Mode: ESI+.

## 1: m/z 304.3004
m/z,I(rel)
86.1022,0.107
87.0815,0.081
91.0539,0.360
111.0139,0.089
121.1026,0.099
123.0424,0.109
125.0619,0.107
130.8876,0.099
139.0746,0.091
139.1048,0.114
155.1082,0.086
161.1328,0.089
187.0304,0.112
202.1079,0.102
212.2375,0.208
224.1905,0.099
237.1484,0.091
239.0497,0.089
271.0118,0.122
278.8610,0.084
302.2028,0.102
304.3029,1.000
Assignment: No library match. No formula scored well. By mass alone: 161.1328 C12H17+, 91.0539 C7H7+, 87.0815 C5H11O+. Often a marker: 91.0539 (benzyl or tropylium); isomers are possible. RT 287 s.

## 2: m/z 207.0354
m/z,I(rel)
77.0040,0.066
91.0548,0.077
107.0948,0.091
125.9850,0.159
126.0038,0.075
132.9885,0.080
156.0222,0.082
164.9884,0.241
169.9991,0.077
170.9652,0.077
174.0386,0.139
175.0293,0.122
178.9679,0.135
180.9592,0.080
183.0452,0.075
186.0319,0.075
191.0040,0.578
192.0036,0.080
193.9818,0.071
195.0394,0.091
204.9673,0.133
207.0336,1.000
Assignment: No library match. No formula scored well. Neutral losses: C3H6 to 164.9884. RT 291 s.

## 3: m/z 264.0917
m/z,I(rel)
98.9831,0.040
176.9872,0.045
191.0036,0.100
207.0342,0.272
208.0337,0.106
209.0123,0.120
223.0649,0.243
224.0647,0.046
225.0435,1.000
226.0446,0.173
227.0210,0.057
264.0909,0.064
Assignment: Reads as siloxane background ion. RT 291 s.

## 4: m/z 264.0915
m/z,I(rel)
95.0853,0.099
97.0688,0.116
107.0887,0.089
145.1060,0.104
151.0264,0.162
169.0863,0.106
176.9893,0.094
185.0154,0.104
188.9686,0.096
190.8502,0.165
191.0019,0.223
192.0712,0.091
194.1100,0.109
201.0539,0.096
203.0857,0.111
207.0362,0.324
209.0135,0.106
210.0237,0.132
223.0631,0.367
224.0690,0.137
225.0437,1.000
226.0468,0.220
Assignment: Reads as siloxane background ion. A better scan would help confirm this. RT 293 s.

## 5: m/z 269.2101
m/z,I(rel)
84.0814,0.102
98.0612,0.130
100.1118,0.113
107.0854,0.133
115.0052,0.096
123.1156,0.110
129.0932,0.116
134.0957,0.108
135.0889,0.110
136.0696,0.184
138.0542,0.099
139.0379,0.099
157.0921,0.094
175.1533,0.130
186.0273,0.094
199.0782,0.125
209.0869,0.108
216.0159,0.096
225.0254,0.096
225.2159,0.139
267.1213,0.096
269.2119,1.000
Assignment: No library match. No formula scored well. By mass alone: 107.0854 C8H11+. RT 297 s.

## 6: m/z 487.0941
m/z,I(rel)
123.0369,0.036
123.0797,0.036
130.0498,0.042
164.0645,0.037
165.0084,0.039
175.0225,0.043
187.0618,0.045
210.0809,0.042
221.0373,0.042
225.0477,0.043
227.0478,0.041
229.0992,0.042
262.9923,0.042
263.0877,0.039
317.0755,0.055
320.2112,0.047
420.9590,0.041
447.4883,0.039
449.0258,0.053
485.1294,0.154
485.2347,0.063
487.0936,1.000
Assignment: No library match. No formula scored well. By mass alone: 130.0498 C5H8NO3+. RT 300 s.

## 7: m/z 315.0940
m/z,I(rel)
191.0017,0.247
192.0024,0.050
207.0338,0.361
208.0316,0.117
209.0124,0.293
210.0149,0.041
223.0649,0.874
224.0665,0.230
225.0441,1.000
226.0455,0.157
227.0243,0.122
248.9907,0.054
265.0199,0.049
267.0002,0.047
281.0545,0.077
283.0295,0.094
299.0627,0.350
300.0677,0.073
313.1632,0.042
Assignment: Reads as siloxane background ion. RT 300 s.

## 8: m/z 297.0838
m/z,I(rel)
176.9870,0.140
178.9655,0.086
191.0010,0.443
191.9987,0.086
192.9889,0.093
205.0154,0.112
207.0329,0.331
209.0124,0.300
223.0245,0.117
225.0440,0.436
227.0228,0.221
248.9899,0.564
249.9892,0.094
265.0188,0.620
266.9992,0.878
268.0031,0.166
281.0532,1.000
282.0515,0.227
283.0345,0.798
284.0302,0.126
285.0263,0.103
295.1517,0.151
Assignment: Reads as siloxane background ion. A better scan would help confirm this. RT 301 s.

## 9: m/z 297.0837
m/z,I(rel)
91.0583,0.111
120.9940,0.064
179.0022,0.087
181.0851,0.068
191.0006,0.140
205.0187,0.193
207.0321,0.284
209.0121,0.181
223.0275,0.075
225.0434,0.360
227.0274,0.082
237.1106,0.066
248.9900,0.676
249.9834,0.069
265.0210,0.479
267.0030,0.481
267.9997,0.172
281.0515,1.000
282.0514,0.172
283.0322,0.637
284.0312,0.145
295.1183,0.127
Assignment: Reads as siloxane background ion. A better scan would help confirm this. RT 302 s.

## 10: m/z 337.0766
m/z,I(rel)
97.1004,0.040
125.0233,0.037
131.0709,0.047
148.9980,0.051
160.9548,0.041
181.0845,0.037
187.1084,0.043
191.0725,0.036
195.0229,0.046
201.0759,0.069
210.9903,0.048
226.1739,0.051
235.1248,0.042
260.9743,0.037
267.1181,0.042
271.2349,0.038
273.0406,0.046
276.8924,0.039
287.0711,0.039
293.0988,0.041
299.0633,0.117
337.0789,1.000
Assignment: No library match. No formula scored well. By mass alone: 131.0709 C6H11O3+, 97.1004 C7H13+. RT 302 s.

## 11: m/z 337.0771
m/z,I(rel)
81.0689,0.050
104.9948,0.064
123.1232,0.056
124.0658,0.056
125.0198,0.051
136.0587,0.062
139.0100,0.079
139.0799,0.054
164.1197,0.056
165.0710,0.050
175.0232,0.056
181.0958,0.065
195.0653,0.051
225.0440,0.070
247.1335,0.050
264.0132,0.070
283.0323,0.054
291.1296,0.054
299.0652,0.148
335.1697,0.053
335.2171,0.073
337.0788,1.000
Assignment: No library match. No formula scored well. Neutral losses: C6H10O5 to 175.0232. RT 303 s.

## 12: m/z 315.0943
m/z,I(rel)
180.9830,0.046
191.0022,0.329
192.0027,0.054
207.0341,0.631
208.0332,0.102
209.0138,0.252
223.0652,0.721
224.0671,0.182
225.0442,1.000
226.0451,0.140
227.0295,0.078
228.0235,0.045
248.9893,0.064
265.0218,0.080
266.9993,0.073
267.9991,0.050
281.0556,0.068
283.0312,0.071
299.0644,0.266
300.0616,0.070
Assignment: Reads as siloxane background ion. RT 303 s.

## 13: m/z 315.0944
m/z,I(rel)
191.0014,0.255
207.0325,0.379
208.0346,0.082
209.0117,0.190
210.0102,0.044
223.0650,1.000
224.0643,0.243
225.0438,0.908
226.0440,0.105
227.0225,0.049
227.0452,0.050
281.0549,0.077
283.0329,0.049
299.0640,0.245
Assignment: Reads as siloxane background ion. RT 304 s.

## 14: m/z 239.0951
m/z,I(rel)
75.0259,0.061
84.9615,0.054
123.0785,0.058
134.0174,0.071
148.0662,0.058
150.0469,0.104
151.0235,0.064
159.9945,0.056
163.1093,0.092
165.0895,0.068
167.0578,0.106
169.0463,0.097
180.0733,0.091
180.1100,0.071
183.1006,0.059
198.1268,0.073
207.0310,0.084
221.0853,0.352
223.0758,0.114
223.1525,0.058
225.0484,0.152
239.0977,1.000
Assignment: Reads as siloxane background ion. A better scan would help confirm this. RT 308 s.

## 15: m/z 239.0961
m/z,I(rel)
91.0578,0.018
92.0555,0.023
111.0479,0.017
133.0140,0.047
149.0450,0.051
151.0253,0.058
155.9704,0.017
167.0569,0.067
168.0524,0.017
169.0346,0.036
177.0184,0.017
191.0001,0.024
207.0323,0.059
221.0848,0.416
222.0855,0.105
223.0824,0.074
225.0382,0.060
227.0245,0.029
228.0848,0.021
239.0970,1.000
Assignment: Reads as siloxane background ion. RT 309 s.

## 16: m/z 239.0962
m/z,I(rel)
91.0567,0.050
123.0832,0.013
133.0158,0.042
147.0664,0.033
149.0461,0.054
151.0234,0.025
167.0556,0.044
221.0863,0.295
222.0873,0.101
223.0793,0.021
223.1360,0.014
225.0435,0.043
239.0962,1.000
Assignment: Reads as siloxane background ion. RT 310 s.

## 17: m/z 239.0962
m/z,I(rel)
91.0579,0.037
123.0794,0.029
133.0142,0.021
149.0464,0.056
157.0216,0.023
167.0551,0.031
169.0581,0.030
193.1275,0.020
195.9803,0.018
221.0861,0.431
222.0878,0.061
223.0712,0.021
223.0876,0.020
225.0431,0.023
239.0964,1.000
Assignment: Reads as siloxane background ion. RT 311 s.

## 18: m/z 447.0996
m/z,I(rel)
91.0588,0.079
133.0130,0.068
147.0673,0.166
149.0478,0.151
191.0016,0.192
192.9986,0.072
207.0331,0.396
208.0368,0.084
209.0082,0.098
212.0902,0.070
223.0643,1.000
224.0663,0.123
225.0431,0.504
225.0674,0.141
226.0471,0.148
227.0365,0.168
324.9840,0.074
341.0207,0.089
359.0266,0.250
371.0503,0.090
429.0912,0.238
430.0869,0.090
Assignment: Reads as siloxane background ion. RT 314 s.

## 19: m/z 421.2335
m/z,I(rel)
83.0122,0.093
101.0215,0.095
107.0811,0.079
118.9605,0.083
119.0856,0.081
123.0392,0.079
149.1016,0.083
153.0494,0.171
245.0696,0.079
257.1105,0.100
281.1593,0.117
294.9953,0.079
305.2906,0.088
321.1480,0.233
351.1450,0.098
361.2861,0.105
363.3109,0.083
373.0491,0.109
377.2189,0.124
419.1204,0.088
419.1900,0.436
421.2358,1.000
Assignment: Ion formula probably C18H39NaO7P+. A better scan would help confirm this. RT 314 s.

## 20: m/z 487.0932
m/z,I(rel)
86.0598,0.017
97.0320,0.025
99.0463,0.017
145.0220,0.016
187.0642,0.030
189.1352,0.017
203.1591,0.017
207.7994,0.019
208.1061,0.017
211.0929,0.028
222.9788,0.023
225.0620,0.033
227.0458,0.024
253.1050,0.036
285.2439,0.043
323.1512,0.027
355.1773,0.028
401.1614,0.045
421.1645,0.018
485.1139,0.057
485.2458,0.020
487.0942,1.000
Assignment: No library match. No formula scored well. By mass alone: 86.0598 C4H8NO+. RT 314 s.

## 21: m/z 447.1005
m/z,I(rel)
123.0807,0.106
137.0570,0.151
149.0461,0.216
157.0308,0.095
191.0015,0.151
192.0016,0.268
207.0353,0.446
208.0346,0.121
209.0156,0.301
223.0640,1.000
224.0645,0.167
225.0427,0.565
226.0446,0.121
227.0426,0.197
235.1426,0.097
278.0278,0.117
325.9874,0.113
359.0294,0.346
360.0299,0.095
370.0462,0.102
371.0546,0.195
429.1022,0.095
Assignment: Reads as siloxane background ion. A better scan would help confirm this. RT 314 s.

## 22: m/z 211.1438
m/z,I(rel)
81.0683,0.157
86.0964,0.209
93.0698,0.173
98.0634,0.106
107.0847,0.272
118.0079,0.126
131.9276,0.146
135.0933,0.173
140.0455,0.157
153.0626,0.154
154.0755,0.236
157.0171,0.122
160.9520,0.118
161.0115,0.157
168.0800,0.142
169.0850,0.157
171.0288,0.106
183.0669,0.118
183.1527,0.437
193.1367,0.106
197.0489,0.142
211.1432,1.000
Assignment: Ion formula probably C11H19N2O2+. RT 315 s.

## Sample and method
Organism: Eggerthella lenta
MS platform: maXis
Preparation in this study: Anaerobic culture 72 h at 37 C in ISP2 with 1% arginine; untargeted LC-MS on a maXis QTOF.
Run details: setting: anaerobic, 37 C; strain: MR1n12; time: 72 h; medium: ISP2 with 1% arginine; method: maXis
Study: UCSF E lenta cultures of 30 isolates
Tags: culture
